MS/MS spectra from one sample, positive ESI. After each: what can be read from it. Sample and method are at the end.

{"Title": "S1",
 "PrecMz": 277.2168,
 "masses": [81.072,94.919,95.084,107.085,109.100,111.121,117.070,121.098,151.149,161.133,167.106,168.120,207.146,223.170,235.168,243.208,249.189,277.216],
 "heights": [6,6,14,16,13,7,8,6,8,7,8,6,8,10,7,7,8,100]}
Tentative composition C18H29O2+. Elutes at 5.9 min.

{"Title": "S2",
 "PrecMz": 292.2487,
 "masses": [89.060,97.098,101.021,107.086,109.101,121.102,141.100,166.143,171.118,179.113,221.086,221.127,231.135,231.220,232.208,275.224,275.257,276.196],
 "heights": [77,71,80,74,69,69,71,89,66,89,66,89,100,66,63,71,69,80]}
Precursor loses NH3 to 275.224. By mass alone: 89.060 C4H9O2+. Often a marker: 89.060 (polyethylene glycol unit); isomers are possible. Elutes at 5.7 min.

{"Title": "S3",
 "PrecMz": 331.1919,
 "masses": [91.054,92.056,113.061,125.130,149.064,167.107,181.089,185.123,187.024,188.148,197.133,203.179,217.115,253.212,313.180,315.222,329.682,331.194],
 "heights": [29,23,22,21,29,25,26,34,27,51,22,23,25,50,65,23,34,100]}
Tentative composition C20H27O4+. A better scan would help confirm this. Much of the strong signal is not assigned to this ion. Elutes at 5.8 min.

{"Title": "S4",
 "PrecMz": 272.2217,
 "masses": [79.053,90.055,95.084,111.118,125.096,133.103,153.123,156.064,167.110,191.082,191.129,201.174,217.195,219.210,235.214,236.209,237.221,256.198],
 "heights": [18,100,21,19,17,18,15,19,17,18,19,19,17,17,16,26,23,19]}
Ion C15H30NO3+, likely [M+H]+ of C15H29NO3; structure open. Elutes at 5.8 min.

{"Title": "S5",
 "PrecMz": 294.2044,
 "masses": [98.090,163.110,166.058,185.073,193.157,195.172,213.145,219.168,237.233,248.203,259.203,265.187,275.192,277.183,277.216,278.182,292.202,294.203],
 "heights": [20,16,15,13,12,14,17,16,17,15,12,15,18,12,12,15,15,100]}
Ion formula C15H29NNaO3+; adduct and structure open. Another ion of the same compound would help confirm this. Elutes at 5.7 min.

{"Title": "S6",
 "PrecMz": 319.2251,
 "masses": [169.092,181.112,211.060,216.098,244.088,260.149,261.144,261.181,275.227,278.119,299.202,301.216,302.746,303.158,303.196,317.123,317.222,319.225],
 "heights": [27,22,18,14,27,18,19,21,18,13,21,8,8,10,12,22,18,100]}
Tentative composition C20H31O3+. A better scan would help confirm this. Much of the strong signal is not assigned to this ion. Elutes at 5.9 min.

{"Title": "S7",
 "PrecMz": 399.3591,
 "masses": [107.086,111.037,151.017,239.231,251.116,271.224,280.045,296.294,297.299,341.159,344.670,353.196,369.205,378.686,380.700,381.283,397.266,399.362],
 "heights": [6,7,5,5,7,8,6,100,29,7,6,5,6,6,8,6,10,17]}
Tentative composition C23H47N2O3+. (p = 0.65). Elutes at 5.9 min.
Chance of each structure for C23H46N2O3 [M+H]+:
  pendecamaine, CCCCCCCCCCCCCCCC(=O)NCCC[N+](C)(C)CC(=O)[O-]: 50%
  none of these: 50%
Peak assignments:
  107.086 C8H11+
  271.224 C16H31O3+
  296.294 C19H38NO+
  399.362 C23H47N2O3+ (precursor)

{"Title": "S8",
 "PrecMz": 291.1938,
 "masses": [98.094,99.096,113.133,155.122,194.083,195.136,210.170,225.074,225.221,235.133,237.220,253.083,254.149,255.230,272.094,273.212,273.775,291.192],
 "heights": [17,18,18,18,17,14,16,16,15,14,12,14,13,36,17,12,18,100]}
Tentative composition C16H28NaO3+. Another ion of the same compound would help confirm this. Elutes at 5.7 min.

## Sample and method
Organism: Homo sapiens
Mass spectrometer: maXis
Study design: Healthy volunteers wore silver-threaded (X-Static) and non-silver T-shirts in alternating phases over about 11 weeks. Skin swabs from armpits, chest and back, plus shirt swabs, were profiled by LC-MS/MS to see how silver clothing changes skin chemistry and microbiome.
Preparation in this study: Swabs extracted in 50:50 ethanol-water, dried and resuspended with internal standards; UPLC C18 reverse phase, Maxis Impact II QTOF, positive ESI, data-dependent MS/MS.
Time: Week 9
Clinical group: healthy
Method: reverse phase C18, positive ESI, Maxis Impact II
Material: skin swab, upper back
Title: Lululemon clothes study
MassIVE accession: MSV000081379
